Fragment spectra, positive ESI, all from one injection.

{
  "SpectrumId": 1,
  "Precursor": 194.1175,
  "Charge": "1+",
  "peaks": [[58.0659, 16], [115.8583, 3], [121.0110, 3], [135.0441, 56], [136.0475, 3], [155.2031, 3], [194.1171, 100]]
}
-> Tentative composition C11H16NO2+. tR 9.0 min.
Chance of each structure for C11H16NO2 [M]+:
(3-carboxyphenyl)methyl-trimethylazanium, C[N+](C)(C)Cc1cccc(C(=O)O)c1: 0.47
(4-carboxyphenyl)methyl-trimethylazanium, C[N+](C)(C)Cc1ccc(C(=O)O)cc1: 0.05
other: 0.48
Assigned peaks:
58.0659: C3H8N+
135.0441: C8H7O2+
194.1171: C11H16NO2+ (precursor)

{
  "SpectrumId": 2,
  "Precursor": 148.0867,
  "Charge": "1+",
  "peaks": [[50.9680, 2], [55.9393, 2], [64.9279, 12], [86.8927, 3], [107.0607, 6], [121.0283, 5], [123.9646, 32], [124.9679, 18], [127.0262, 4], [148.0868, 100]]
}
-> Ion C8H10N3+, likely [M+H]+ of C8H9N3; structure open. tR 9.2 min.

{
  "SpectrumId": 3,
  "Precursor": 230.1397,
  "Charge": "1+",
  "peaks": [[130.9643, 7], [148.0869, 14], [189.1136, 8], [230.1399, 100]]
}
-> Tentative composition C12H16N5+. tR 9.2 min.
Assigned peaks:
148.0869: C8H10N3+
189.1136: C10H13N4+
230.1399: C12H16N5+ (precursor)

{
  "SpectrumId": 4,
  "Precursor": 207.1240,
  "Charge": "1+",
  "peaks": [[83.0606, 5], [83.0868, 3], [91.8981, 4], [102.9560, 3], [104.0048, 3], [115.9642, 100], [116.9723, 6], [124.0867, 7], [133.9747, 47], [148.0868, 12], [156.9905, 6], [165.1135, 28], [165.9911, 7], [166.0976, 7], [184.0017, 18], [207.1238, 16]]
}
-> Ion formula C10H15N4O+; adduct and structure open. A better scan would help confirm this. Much of the strong signal is not assigned to this ion. tR 9.3 min.

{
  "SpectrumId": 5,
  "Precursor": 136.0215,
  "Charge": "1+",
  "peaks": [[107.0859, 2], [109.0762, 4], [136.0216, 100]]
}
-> Tentative composition C7H6NS+. A better scan would help confirm this. tR 9.3 min.

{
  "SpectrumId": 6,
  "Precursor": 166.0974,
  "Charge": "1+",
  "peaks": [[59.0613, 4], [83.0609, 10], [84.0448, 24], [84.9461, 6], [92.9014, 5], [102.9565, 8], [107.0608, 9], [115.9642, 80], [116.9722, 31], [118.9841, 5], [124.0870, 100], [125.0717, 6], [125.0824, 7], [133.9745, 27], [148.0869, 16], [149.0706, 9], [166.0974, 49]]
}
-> Ion C8H12N3O+, likely [M+H]+ of C8H11N3O; structure open. A better scan would help confirm this. tR 9.4 min.
Assigned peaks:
83.0609: C4H7N2+
84.0448: C4H6NO+
107.0608: C6H7N2+
124.0870: C6H10N3+
125.0717: C6H9N2O+
148.0869: C8H10N3+
149.0706: C8H9N2O+
166.0974: C8H12N3O+ (precursor)

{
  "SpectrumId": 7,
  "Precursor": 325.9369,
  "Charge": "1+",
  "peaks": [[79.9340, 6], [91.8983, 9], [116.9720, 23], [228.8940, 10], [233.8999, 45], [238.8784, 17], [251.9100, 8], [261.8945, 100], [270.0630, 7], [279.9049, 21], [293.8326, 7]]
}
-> Reads as inorganic or metal-containing ion. tR 9.6 min.

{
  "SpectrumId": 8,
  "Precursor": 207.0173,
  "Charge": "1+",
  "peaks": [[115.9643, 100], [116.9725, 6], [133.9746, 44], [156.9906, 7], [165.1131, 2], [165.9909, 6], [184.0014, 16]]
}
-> Reads as inorganic or metal-containing ion. A better scan would help confirm this. tR 9.6 min.

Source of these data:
Source: Rattus norvegicus
Acquired on: Q Exactive
Preparation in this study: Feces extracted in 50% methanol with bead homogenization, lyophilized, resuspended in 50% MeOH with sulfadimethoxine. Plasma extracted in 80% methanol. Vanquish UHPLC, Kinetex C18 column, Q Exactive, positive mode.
Material: feces
Latitude and longitude as deposited: 42.06 N, 87.67 W
Strain: Sprague Dawley
Sleep: sleep deprivation
Extract: methanol-water methanol-water (1:1)
Treatment: control diet
Time: time point 3
Method: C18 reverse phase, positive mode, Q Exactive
Study: ONR Primary - Stool and Plasma
MassIVE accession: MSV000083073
